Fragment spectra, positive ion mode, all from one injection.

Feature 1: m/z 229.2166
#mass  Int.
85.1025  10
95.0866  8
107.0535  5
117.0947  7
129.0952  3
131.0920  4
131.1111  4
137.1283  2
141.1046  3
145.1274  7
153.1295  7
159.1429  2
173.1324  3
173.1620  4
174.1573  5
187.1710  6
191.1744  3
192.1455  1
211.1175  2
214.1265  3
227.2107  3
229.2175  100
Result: Best ion formula, uncertain: C14H29O2+. This scan alone may not settle the call. Retention time: 7.0 min.

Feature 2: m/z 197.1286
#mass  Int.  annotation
117.9365  7
169.1328  13  C9H17N2O+ (loss of CO)
197.1274  100  precursor
Result: Ion C10H17N2O2+, likely [M+H]+ of C10H16N2O2; structure open. This scan alone may not settle the call. (p = 0.74). Retention time: 6.5 min.

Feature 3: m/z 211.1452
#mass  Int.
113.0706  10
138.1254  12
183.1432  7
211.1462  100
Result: Best ion formula, uncertain: C11H19N2O2+. Retention time: 7.1 min.

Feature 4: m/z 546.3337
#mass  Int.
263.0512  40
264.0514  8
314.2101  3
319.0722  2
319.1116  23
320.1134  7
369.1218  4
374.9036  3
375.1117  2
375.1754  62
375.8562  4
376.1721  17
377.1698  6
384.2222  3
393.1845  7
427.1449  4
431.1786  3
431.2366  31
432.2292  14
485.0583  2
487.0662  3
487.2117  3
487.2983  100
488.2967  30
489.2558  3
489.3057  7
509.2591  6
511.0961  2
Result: Tentative formulas, best first: C30H48N3O4S+ 0.08. Retention time: 6.9 min.

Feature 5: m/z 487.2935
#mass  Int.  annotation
163.1497  3
181.0686  5
263.0463  19
263.2706  3
264.0545  10
265.0540  6
319.0591  8
319.1117  28  C17H20O4P+
320.0187  3
320.1198  15
337.1245  4
352.2377  3
360.1469  2
375.1221  12
375.1743  59  C21H28O4P+
376.1753  9
377.1187  3
377.1743  3
411.3356  5
416.2118  3
431.1792  5
431.2357  100  C25H36O4P+ (loss of C4H8)
432.1828  6
432.2384  23
433.2461  3
453.3448  3
487.2946  56  precursor
Result: [M+H]+ of C29H43O4P; best candidate, uncertain: CC(C)(C)c1cc2c(c(C(C)(C)C)c1)OP(=O)(O)Oc1c(cc(C(C)(C)C)cc1C(C)(C)C)C2. Class: Organic phosphoric acids and derivatives. (p = 0.54). Retention time: 6.9 min.
Possible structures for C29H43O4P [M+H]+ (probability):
- CC(C)(C)c1cc2c(c(C(C)(C)C)c1)OP(=O)(O)Oc1c(cc(C(C)(C)C)cc1C(C)(C)C)C2 54%
- COP1(=O)Oc2c(cc(C(C)(C)C)cc2C(C)(C)C)-c2cc(C(C)(C)C)cc(C(C)(C)C)c2O1 3%
- CC(C)(C)c1cc(C(C)(C)C)c2cc1Cc1cc(c(C(C)(C)C)cc1C(C)(C)C)OP(=O)(O)O2 3%
- other 40%

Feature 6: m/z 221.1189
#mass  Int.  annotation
140.1127  4
161.0506  3
161.0954  100  C11H13O+ (loss of C2H4O2)
162.0988  23
203.0598  5
203.1146  7
203.8222  6
Result: Ion formula C13H17O3+; adduct and structure open. This scan alone may not settle the call. (p = 0.95). Retention time: 6.1 min.

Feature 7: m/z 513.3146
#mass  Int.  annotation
155.0080  6
171.0615  3
173.0253  4
236.1093  3
247.0598  4
256.8209  3
341.3055  100  C21H41O3+
342.3077  19
344.3151  4
379.1577  2
414.7384  4
422.2699  3
477.3047  6
478.2958  5
479.2606  2
495.3054  12  C24H48O8P+ (loss of H2O)
496.3176  6
Result: Likely the lipid LPG 18:0 (C24H49O9P, [M+H]+). (p = 0.74). Retention time: 6.8 min.

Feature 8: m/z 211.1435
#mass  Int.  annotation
124.0486  3
165.1385  7  C10H17N2+ (loss of CH2O2)
176.0576  8
183.1510  15  C10H19N2O+ (loss of CO)
211.1437  100  precursor
Result: Ion C11H19N2O2+, likely [M+H]+ of C11H18N2O2; structure open. (p = 0.78). Retention time: 7.1 min.
Possible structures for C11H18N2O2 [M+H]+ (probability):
- Cyclo(proline-leucine), CC(C)CC1NC(=O)C2CCCN2C1=O 30%
- other 70%

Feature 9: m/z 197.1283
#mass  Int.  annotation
98.0584  5  C5H8NO+ (loss of C5H9NO)
141.1412  5
169.1320  18  C9H17N2O+ (loss of CO)
182.1066  5
197.1302  100  precursor
Result: Ion C10H17N2O2+, likely [M+H]+ of C10H16N2O2; structure open. (p = 0.78). Retention time: 6.3 min.

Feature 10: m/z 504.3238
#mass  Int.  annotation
186.9192  9
189.0024  9
229.1690  10
263.0471  39
264.0486  10
319.1078  46  C17H20O4P+
375.1746  82  C21H28O4P+
376.1522  10
391.8567  3
419.9929  3
431.2399  31
432.2403  3
487.2965  100  C29H44O4P+ (loss of NH3)
488.2408  6
488.3031  20
489.3127  5
504.3223  17  precursor
Result: [M+NH4]+ of C29H43O4P; best candidate, uncertain: CC(C)(C)c1cc2c(c(C(C)(C)C)c1)OP(=O)(O)Oc1c(cc(C(C)(C)C)cc1C(C)(C)C)C2. (p = 0.60). Retention time: 6.9 min.
Possible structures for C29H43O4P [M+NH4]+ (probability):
- CC(C)(C)c1cc2c(c(C(C)(C)C)c1)OP(=O)(O)Oc1c(cc(C(C)(C)C)cc1C(C)(C)C)C2 60%
- other 40%

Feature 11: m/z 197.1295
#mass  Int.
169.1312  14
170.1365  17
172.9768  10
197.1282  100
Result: Best ion formula, uncertain: C10H17N2O2+. This scan alone may not settle the call. Retention time: 7.0 min.

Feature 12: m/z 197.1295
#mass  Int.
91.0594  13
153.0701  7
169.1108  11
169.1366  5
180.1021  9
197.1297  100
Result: Best ion formula, uncertain: C10H17N2O2+. This scan alone may not settle the call. Retention time: 7.1 min.

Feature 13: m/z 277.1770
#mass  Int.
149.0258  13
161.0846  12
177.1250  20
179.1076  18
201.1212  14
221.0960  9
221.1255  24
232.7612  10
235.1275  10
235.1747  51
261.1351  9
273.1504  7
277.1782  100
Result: Best ion formula, uncertain: C17H25O3+. This scan alone may not settle the call. Retention time: 6.1 min.

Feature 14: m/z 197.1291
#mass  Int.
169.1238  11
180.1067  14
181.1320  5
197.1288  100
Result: Best ion formula, uncertain: C10H17N2O2+. This scan alone may not settle the call. Retention time: 6.1 min.

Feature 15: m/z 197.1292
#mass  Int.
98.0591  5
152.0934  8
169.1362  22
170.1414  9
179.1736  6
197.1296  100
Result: Ion formula C10H17N2O2+; adduct and structure open. This scan alone may not settle the call. Retention time: 6.8 min.

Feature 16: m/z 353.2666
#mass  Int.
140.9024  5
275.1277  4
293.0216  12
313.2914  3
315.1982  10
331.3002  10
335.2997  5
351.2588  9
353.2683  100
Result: Ion formula C19H38NaO4+; adduct and structure open. Another ion of the same compound would help confirm this. Retention time: 7.3 min.

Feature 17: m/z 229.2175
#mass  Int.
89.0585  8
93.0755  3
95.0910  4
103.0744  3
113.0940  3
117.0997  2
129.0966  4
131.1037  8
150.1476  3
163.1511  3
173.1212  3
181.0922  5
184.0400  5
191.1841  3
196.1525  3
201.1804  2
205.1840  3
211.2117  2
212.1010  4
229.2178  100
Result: Ion formula C14H29O2+; adduct and structure open. This scan alone may not settle the call. Retention time: 7.0 min.

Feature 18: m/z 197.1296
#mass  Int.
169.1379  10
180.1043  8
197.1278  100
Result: Best ion formula, uncertain: C10H17N2O2+. This scan alone may not settle the call. Retention time: 6.9 min.

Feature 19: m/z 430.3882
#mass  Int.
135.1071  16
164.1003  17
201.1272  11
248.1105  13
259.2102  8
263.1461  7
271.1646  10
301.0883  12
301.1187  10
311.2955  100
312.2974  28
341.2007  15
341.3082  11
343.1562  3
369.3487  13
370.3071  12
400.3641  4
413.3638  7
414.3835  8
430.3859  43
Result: Best ion formula, uncertain: C25H52NO4+. This scan alone may not settle the call. Retention time: 6.7 min.

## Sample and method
Source: Staphylococcus epidermidis
MS platform: maXis
Medium: Tryptic Soy Broth
Extract: methanol
Material: bacterial culture supernatant extract
Setting: healthy human skin isolate
Project: Staphylococcus healthy skin isolates
